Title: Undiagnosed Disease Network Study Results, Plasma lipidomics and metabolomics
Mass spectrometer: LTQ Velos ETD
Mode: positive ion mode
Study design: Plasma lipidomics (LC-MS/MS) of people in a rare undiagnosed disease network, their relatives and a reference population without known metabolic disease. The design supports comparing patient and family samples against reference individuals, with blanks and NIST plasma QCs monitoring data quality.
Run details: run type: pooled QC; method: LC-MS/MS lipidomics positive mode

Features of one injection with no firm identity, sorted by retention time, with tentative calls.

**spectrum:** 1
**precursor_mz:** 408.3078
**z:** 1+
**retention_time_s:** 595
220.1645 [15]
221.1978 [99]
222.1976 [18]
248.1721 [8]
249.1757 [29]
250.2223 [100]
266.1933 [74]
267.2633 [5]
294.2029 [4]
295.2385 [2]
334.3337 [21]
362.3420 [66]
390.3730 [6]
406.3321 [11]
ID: Tentative composition C24H42NO4+. A better scan would help confirm this. Much of the strong signal is not assigned to this ion.

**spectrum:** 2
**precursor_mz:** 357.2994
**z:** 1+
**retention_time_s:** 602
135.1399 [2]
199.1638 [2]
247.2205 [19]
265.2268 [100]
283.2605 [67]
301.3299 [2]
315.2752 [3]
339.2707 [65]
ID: The ion is C21H41O4+. A better scan would help confirm this. Much of the strong signal is not assigned to this ion.

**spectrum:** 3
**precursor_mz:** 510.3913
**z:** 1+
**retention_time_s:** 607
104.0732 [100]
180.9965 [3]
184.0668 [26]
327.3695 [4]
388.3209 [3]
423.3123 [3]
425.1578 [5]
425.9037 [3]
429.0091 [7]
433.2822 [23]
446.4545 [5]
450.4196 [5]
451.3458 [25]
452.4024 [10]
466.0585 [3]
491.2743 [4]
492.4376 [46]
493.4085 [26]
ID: Tentative composition C26H57NO6P+. Much of the strong signal is not assigned to this ion.

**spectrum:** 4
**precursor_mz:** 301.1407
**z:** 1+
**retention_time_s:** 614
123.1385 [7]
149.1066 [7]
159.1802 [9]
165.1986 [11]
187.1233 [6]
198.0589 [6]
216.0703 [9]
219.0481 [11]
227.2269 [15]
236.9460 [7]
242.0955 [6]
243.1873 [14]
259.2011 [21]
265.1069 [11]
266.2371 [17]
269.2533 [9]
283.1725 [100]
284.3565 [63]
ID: Tentative composition C16H22NaO4+. A better scan would help confirm this. Much of the strong signal is not assigned to this ion.

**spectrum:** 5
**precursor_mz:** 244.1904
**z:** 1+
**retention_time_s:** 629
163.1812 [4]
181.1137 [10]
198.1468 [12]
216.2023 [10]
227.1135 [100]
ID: Tentative composition C13H26NO3+. A better scan would help confirm this. Much of the strong signal is not assigned to this ion.

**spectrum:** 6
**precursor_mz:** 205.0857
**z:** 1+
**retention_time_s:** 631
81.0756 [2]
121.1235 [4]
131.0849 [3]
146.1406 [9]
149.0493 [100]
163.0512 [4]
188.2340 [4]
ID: Tentative composition C12H13O3+. A better scan would help confirm this. Much of the strong signal is not assigned to this ion.

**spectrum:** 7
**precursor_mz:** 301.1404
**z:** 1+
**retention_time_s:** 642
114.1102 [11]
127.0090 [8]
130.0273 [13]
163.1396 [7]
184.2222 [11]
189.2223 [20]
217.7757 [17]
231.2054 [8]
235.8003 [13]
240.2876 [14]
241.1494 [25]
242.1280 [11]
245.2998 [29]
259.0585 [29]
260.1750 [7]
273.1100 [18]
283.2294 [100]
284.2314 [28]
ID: Tentative composition C16H22NaO4+. A better scan would help confirm this. Much of the strong signal is not assigned to this ion.

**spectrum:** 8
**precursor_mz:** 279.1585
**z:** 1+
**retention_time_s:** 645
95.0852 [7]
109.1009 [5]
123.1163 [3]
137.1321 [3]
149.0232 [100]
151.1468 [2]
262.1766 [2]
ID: [M+H]+ of C16H22O4; a weak lead is Dibutyl phthalate, CCCCOC(=O)c1ccccc1C(=O)OCCCC or something close to it.
Possible structures for C16H22O4 [M+H]+ (probability): Dibutyl phthalate, CCCCOC(=O)c1ccccc1C(=O)OCCCC 0.51; Diisobutyl phthalate, CC(C)COC(=O)c1ccccc1C(=O)OCC(C)C 0.07; MEHP, CCCCC(CC)COC(=O)c1ccccc1C(=O)O 0.05; something else 0.37
Annotated peaks: m/z 95.0852 C7H11+; m/z 109.1009 C8H13+; m/z 149.0232 C8H5O3+

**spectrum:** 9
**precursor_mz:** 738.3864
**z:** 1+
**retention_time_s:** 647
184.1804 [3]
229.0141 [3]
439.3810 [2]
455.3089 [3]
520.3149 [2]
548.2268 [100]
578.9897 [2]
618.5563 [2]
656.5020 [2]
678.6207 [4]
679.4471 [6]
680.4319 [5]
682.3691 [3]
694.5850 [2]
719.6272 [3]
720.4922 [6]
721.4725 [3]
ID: Tentatively Antioxidant TH-1790, Cc1cc(C(C)(C)C)c(O)c(C)c1Cn1c(=O)n(Cc2c(C)cc(C(C)(C)C)c(O)c2C)c(=O)n(Cc2c(C)cc(C(C)(C)C)c(O)c2C)c1=O (C42H57N3O6, [M+K]+). This ion alone may not settle the call.
Annotated peaks: m/z 548.2268 C29H37KN2O6+•

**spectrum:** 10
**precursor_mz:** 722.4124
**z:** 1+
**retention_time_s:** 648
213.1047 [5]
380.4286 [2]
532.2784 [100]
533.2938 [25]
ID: Tentatively Antioxidant TH-1790, Cc1cc(C(C)(C)C)c(O)c(C)c1Cn1c(=O)n(Cc2c(C)cc(C(C)(C)C)c(O)c2C)c(=O)n(Cc2c(C)cc(C(C)(C)C)c(O)c2C)c1=O (C42H57N3O6, [M+Na]+). A better scan would help confirm this.
Possible structures for C42H57N3O6 [M+Na]+ (probability): Antioxidant TH-1790, Cc1cc(C(C)(C)C)c(O)c(C)c1Cn1c(=O)n(Cc2c(C)cc(C(C)(C)C)c(O)c2C)c(=O)n(Cc2c(C)cc(C(C)(C)C)c(O)c2C)c1=O 0.53; CCc1cc(Cn2c(=O)n(Cc3cc(CC)c(O)c(C(C)(C)C)c3)c(=O)n(Cc3cc(CC)c(O)c(C(C)(C)C)c3)c2=O)cc(C(C)(C)C)c1O 0.03; CC(C)c1cc(Cn2c(=O)n(Cc3cc(C(C)C)c(O)c(C(C)C)c3)c(=O)n(Cc3cc(C(C)C)c(O)c(C(C)C)c3)c2=O)cc(C(C)C)c1O 0.03; something else 0.41

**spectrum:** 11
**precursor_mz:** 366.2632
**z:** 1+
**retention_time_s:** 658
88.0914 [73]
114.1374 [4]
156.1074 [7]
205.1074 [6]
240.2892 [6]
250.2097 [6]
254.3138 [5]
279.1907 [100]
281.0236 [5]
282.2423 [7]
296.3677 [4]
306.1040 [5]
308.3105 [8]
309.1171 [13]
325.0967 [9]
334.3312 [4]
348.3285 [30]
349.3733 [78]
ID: Tentative composition C21H36NO4+. Much of the strong signal is not assigned to this ion.

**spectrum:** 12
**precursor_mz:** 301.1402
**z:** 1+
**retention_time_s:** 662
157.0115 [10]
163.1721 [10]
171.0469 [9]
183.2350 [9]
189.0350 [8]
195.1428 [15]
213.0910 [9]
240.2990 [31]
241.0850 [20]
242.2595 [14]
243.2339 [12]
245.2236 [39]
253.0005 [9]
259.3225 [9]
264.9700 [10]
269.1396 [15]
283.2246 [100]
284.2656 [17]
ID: Tentative composition C16H22NaO4+. A better scan would help confirm this. Much of the strong signal is not assigned to this ion.

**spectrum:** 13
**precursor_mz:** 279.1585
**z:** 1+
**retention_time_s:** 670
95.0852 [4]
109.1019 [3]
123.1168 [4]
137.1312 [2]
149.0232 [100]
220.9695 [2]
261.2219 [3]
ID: [M+H]+ of C16H22O4; a weak lead is Dibutyl phthalate, CCCCOC(=O)c1ccccc1C(=O)OCCCC or something close to it. Likely class: Benzene and substituted derivatives.
Possible structures for C16H22O4 [M+H]+ (probability): Dibutyl phthalate, CCCCOC(=O)c1ccccc1C(=O)OCCCC 0.51; Diisobutyl phthalate, CC(C)COC(=O)c1ccccc1C(=O)OCC(C)C 0.07; MEHP, CCCCC(CC)COC(=O)c1ccccc1C(=O)O 0.05; something else 0.37
Annotated peaks: m/z 95.0852 C7H11+; m/z 149.0232 C8H5O3+

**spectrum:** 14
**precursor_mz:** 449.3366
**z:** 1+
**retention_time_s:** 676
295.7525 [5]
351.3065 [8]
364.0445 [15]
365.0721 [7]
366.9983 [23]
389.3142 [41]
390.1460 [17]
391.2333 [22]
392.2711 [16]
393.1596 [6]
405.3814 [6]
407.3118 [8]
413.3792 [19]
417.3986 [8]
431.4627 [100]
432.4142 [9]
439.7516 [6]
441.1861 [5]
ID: Tentative composition C26H45N2O4+. A better scan would help confirm this. Much of the strong signal is not assigned to this ion.

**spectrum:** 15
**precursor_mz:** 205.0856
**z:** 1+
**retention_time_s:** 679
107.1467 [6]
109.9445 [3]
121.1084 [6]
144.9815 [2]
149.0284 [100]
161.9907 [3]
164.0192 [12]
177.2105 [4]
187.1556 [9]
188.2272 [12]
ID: Tentative composition C12H13O3+. A better scan would help confirm this. Much of the strong signal is not assigned to this ion.
